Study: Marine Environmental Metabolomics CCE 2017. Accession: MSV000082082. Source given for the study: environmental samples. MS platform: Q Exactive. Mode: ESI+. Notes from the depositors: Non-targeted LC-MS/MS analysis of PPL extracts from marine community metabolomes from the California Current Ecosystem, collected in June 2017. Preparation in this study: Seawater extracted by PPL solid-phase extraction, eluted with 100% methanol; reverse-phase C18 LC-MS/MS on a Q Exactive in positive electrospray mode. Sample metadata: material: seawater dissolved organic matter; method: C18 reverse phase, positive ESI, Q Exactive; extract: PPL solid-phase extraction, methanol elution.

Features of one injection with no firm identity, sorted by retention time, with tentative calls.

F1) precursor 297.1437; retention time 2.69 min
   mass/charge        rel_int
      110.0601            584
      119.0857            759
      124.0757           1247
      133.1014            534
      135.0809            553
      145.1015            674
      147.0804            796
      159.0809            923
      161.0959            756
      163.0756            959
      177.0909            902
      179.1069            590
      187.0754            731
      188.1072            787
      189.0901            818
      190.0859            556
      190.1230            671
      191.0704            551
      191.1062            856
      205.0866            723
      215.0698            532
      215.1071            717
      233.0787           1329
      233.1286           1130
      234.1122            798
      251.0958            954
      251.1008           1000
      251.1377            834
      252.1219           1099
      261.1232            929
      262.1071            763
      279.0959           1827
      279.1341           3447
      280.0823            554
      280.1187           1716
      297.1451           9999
Low-mass fragments fit 161.0959 C11H13O+, 135.0809 C9H11O+, 133.1014 C10H13+, 124.0757 C7H10NO+, 119.0857 C9H11+, 110.0601 C6H8NO+. No confident formula. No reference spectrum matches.

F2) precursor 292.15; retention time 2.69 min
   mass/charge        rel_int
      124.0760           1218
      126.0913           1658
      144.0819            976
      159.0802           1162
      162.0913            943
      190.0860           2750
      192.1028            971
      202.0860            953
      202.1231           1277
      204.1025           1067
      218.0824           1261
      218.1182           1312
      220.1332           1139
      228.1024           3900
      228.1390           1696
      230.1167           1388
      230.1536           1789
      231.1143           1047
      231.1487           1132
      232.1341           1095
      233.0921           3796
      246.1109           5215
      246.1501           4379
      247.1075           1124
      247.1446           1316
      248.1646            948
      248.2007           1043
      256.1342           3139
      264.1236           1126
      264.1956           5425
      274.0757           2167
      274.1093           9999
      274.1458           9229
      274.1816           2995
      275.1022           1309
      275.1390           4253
Low-mass fragments fit 126.0913 C7H12NO+, 124.0760 C7H10NO+. No confident formula. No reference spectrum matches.

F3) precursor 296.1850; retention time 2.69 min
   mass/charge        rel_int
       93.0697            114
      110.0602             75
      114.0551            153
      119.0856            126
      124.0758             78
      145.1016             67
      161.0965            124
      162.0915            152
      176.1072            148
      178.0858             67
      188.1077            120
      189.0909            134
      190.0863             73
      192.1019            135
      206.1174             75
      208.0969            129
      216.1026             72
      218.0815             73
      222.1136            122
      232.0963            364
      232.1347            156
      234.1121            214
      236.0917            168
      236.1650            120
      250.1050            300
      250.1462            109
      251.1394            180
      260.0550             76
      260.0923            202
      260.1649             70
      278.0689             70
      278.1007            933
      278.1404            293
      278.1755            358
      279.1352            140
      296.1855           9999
Low-mass fragments fit 124.0758 C7H10NO+, 119.0856 C9H11+, 114.0551 C5H8NO2+, 110.0602 C6H8NO+, 93.0697 C7H9+. No confident formula. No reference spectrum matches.

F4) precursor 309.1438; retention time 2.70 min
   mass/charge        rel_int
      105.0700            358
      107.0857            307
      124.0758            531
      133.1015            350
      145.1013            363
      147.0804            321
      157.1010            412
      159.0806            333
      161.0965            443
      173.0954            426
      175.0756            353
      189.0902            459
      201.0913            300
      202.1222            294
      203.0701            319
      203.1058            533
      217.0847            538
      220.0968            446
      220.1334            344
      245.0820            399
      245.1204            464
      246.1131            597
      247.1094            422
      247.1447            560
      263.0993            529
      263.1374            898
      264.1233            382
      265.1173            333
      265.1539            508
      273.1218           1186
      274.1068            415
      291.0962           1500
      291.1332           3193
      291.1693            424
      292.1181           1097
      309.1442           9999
Low-mass fragments fit 133.1015 C10H13+, 124.0758 C7H10NO+, 107.0857 C8H11+, 105.0700 C8H9+. No confident formula. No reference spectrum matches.

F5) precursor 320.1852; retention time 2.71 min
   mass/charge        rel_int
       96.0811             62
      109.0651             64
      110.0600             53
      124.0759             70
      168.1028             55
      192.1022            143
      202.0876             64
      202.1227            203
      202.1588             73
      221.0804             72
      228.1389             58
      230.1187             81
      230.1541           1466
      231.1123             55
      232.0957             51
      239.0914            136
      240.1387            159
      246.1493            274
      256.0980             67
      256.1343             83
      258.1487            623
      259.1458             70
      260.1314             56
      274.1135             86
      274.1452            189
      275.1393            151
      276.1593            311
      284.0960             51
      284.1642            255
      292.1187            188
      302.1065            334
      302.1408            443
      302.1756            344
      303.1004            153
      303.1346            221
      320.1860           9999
No confident formula. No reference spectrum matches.

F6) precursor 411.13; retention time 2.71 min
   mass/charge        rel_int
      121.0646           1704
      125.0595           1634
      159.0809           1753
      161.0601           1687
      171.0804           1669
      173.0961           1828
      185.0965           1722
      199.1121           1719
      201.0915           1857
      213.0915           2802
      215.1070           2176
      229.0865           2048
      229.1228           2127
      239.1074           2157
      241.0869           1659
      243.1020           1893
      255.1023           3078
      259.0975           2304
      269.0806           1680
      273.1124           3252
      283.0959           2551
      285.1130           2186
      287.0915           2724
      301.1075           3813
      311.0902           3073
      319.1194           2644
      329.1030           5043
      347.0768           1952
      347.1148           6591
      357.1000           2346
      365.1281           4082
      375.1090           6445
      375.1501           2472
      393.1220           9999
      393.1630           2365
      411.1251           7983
Low-mass fragments fit 125.0595 C7H9O2+, 121.0646 C8H9O+. No confident formula. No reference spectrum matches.

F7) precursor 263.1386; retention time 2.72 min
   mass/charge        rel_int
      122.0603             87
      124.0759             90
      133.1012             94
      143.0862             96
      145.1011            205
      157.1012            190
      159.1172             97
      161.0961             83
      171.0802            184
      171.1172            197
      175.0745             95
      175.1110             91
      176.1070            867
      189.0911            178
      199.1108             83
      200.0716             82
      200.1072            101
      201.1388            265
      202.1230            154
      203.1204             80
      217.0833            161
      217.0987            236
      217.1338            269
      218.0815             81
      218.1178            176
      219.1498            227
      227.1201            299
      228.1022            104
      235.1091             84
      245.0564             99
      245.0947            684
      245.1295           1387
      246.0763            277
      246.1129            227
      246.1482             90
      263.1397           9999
Low-mass fragments fit 171.0802 C12H11O+, 159.1172 C12H15+, 133.1012 C10H13+, 124.0759 C7H10NO+, 122.0603 C7H8NO+. No confident formula. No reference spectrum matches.

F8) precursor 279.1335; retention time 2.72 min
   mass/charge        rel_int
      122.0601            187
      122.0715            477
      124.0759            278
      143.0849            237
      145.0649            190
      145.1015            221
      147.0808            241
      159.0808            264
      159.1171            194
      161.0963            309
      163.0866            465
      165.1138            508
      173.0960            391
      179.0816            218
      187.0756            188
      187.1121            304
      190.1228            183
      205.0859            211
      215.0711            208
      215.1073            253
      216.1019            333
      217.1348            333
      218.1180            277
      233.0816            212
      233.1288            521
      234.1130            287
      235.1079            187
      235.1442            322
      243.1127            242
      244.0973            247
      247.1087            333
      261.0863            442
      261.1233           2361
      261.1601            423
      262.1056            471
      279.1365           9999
Reads as calcium adduct ion (CaC8H23N4O4+).

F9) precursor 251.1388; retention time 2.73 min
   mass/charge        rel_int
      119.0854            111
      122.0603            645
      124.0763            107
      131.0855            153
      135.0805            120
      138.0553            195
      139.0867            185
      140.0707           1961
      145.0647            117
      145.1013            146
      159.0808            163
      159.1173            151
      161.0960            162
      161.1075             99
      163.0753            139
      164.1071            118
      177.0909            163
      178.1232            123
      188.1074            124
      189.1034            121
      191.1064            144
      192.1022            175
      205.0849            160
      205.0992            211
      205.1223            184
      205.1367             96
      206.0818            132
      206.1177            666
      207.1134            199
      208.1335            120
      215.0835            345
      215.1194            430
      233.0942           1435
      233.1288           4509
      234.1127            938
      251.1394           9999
Low-mass fragments fit 140.0707 C7H10NO2+, 122.0603 C7H8NO+. No confident formula. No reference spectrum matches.

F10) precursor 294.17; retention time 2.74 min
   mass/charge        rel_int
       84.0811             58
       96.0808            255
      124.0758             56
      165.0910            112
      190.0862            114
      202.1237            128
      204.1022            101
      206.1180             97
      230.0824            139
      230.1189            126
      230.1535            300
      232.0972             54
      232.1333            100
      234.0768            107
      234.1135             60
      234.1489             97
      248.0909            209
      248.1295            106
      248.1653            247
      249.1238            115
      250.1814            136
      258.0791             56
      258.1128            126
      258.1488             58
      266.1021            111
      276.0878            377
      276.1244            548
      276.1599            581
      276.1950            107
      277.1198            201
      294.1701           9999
Low-mass fragments fit 124.0758 C7H10NO+, 96.0808 C6H10N+, 84.0811 C5H10N+. No confident formula. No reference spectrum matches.

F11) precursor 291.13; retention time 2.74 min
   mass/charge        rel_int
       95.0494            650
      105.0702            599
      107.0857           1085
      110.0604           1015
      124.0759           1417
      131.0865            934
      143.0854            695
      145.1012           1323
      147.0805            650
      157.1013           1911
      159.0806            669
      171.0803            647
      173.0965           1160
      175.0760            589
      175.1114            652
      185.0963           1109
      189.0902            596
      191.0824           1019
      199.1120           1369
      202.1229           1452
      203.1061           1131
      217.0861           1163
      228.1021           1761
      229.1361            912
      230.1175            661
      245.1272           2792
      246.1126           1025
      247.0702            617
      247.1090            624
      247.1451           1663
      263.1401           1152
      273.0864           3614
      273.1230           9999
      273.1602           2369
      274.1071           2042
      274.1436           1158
Low-mass fragments fit 124.0759 C7H10NO+, 110.0604 C6H8NO+, 107.0857 C8H11+, 105.0702 C8H9+, 95.0494 C6H7O+. No confident formula. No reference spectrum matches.

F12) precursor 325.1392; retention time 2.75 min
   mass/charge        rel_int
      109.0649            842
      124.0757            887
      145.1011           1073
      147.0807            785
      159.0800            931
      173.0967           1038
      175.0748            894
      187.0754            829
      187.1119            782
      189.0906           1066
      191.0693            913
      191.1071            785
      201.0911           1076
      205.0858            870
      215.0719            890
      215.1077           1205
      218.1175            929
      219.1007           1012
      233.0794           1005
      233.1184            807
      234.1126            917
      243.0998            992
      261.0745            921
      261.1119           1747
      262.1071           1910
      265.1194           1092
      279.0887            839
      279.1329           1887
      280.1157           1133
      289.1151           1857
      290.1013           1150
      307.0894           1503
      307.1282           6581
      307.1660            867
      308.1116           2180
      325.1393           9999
Low-mass fragments fit 124.0757 C7H10NO+, 109.0649 C7H9O+. No confident formula. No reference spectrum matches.

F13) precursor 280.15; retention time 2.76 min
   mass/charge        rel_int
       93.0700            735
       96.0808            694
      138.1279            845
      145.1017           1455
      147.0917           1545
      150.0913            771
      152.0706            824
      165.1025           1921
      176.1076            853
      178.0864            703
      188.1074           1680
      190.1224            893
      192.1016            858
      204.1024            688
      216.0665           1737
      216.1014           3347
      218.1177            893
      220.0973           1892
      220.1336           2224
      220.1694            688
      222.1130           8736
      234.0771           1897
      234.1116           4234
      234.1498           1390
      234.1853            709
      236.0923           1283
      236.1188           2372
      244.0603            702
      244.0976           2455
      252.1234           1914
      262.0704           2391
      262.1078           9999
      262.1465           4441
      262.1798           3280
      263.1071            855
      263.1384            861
Low-mass fragments fit 165.1025 C9H13N2O+, 138.1279 C9H16N+, 96.0808 C6H10N+. No confident formula. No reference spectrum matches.

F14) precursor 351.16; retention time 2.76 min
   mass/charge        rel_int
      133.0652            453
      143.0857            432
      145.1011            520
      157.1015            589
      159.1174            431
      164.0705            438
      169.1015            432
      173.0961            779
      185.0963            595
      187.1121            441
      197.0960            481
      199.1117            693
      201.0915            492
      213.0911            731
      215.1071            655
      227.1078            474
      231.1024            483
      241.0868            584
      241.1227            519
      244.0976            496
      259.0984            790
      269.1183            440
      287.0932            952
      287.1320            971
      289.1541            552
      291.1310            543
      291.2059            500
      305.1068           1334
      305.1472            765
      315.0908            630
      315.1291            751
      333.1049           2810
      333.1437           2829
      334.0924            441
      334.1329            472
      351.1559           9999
Low-mass fragments fit 169.1015 C13H13+, 159.1174 C12H15+, 143.0857 C11H11+. No confident formula. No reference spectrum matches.

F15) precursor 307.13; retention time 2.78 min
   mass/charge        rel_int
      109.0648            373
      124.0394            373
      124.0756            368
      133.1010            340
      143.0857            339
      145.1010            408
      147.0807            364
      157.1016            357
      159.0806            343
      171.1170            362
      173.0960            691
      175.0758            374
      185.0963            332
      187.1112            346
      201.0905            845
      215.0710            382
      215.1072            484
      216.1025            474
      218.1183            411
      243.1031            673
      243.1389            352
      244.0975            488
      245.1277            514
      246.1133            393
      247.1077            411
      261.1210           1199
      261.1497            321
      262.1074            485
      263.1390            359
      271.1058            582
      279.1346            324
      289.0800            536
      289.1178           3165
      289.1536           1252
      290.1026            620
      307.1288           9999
Low-mass fragments fit 171.1170 C13H15+, 143.0857 C11H11+, 133.1010 C10H13+, 124.0756 C7H10NO+, 124.0394 C6H6NO2+, 109.0648 C7H9O+. No confident formula. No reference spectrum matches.

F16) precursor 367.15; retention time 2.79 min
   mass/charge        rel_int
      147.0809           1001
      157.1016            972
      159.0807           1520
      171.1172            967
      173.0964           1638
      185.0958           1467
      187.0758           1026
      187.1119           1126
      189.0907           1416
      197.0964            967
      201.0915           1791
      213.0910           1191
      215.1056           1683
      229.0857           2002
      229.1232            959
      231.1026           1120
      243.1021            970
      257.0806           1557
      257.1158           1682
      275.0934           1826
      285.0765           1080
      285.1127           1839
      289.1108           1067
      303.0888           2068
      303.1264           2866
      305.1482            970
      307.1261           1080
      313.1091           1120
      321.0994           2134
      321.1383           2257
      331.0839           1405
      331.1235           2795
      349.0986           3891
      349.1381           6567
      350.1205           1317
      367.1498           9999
No confident formula. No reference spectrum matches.
